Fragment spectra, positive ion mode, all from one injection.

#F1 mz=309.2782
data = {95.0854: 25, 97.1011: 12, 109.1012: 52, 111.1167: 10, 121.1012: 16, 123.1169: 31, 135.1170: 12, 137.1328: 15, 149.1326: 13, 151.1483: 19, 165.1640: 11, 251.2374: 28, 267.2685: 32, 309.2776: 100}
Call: C20H37O2+; most likely C20H36O2 as [M+H]+. No structure assigned. It comes off at 1037 s.
Annotated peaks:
309.2776 C20H37O2+ (precursor)
267.2685 C18H35O+
251.2374 C17H31O+
165.1640 C12H21+
151.1483 C11H19+
149.1326 C11H17+
137.1328 C10H17+
135.1170 C10H15+
123.1169 C9H15+
121.1012 C9H13+
111.1167 C8H15+
109.1012 C8H13+
97.1011 C7H13+
95.0854 C7H11+

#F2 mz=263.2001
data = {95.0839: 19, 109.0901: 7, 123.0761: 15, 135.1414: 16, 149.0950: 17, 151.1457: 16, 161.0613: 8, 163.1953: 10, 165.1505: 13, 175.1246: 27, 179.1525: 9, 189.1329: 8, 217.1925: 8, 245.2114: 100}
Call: The ion is C17H27O2+. A better scan would help confirm this. Much of the strong signal is not assigned to this ion. It comes off at 1040 s.

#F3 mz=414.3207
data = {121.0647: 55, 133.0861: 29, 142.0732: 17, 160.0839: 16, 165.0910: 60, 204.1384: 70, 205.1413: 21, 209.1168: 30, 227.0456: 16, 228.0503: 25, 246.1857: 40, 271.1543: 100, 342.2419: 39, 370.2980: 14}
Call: The ion is C23H44NO5+. A better scan would help confirm this. It comes off at 1042 s.
Annotated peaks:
271.1543 C14H23O5+
209.1168 C12H17O3+
204.1384 C13H18NO+
165.0910 C10H13O2+
121.0647 C8H9O+

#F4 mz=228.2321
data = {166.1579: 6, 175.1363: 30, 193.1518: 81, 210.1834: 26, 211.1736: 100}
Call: The ion is C14H30NO+. A better scan would help confirm this. Much of the strong signal is not assigned to this ion. It comes off at 1045 s.

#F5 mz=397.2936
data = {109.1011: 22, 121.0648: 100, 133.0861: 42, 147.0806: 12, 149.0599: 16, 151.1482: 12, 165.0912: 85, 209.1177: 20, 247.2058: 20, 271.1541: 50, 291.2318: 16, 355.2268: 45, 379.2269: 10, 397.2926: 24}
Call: Tentative formulas, best first: C23H41O5+ (83% of fragment height). Under C23H41O5+: main product ions: 291.2318 C19H31O2+, 271.1541 C14H23O5+, 247.2058 C17H27O+, 209.1177 C12H17O3+, 165.0912 C10H13O2+, 151.1482 C11H19+, 149.0599 C9H9O2+, 147.0806 C10H11O+, 121.0648 C8H9O+, 109.1011 C8H13+. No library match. It comes off at 1049 s.

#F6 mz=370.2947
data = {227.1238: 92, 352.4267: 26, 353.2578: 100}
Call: Tentative composition C21H40NO4+. Much of the strong signal is not assigned to this ion. It comes off at 1063 s.

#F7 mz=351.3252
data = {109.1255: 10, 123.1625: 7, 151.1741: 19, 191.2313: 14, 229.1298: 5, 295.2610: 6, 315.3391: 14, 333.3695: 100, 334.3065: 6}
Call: Tentative composition C23H43O2+. A better scan would help confirm this. Much of the strong signal is not assigned to this ion. It comes off at 1067 s.

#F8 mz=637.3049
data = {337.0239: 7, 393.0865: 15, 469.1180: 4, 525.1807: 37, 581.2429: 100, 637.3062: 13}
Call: Neutral losses: C4H8 to 581.2429. Tentative formulas, best first: C29H49O15+ (92% of fragment height). If right, neutral C29H48O15, [M+H]+. Under C29H49O15+: fragment formulas: 581.2429 C25H41O15+, 525.1807 C21H33O15+, 469.1180 C17H25O15+, 393.0865 C11H21O15+, 337.0239 C7H13O15+. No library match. It comes off at 1069 s.

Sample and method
Species: Homo sapiens
MS platform: LTQ Orbitrap Velos
Preparation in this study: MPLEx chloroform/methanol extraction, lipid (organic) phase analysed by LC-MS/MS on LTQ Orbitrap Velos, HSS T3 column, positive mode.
This injection: material: primary human microvascular endothelial cells; time: 36 h; treatment: icMERS-CoV infection; method: lipidomics, positive mode, HSS T3 column, LTQ Orbitrap Velos; extract: MPLEx chloroform phase (lipids)
Data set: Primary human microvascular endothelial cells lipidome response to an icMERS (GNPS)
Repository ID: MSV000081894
